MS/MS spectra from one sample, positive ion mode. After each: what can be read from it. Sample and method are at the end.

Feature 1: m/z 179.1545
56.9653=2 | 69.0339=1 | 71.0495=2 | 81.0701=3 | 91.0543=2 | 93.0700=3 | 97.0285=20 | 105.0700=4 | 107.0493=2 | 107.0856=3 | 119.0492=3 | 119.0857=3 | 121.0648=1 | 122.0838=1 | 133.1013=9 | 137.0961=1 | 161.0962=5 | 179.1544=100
Ion C11H19N2+, likely [M+H]+ of C11H18N2; structure open. Retention 128 s.

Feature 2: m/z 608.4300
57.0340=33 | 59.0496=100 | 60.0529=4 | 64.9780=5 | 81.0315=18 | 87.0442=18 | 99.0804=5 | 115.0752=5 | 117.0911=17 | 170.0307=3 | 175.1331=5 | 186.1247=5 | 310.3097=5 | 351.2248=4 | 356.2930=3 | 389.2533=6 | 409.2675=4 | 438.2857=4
By mass alone: 87.0442 C4H7O2+, 59.0496 C3H7O+, 57.0340 C3H5O+. Retention 411 s.

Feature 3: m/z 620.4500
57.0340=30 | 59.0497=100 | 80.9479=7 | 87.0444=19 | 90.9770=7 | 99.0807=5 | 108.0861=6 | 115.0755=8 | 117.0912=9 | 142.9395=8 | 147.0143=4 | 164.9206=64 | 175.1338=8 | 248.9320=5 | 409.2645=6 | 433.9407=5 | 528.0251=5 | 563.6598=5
By mass alone: 87.0444 C4H7O2+, 59.0497 C3H7O+, 57.0340 C3H5O+. Retention 436 s.

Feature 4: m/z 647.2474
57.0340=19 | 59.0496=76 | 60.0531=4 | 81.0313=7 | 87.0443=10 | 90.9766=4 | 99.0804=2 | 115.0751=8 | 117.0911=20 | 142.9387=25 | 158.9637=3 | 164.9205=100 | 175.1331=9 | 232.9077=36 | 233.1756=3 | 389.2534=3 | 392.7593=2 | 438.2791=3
By mass alone: 87.0443 C4H7O2+, 59.0496 C3H7O+, 57.0340 C3H5O+. Retention 451 s.

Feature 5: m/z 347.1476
70.0655=5 | 95.0493=4 | 99.0442=4 "C5H7O2+" | 137.0598=7 "C8H9O2+" | 149.0599=4 "C9H9O2+" | 209.1174=5 "C12H17O3+" | 211.0755=100 "C14H11O2+" | 212.0788=16 | 225.0915=12 "C15H13O2+" | 249.0909=4 | 251.1068=10 "C17H15O2+" | 253.0859=18 "C16H13O3+" | 257.0963=6 "C19H13O+" | 265.1458=4 | 269.1169=5 "C17H17O3+" | 275.1060=12 "C19H15O2+" | 293.1146=6 | 311.1265=6 "C19H19O4+"
[M+H]+ of C19H22O6; a weak lead is Oc1ccc2cc1-c1cc(ccc1O)CC(O)C(O)CC(O)C(O)C2 or something close to it. (p = 0.50). Retention 114 s.
Structure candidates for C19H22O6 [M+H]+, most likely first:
  Oc1ccc2cc1-c1cc(ccc1O)CC(O)C(O)CC(O)C(O)C2 0.35
  Oc1ccc2cc1-c1cc(ccc1O)CC(O)C(O)C(O)CC(O)C2 0.11
  something else 0.54

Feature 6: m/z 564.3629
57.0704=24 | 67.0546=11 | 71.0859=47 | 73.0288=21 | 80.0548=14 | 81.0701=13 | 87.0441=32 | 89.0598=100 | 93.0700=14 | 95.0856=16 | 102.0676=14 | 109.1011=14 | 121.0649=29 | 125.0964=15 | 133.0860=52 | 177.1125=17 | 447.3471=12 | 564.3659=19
By mass alone: 125.0964 C8H13O+, 109.1011 C8H13+, 95.0856 C7H11+, 93.0700 C7H9+, 89.0598 C4H9O2+, 87.0441 C4H7O2+, 81.0701 C6H9+, 73.0288 C3H5O2+, 71.0859 C5H11+, 67.0546 C5H7+, 57.0704 C4H9+. Commonly read as 89.0598 (polyethylene glycol unit), though other structures fit. Retention 249 s.

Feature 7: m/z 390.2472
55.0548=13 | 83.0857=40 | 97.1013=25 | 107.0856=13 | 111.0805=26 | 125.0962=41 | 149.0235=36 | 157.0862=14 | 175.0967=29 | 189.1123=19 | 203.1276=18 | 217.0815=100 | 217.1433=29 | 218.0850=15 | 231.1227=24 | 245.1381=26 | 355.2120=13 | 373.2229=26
By mass alone: 157.0862 C8H13O3+, 107.0856 C8H11+, 97.1013 C7H13+, 83.0857 C6H11+, 55.0548 C4H7+. Retention 167 s.

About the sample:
Species: Homo sapiens
Mass spectrometer: Q Exactive
Sample metadata: time: day 4; material: oral cavity swab; method: C18 reverse phase, positive ESI, Q Exactive; extract: ethanol-water (9:1)
Keywords: SEED, untargeted metabolomics, fecal
Repository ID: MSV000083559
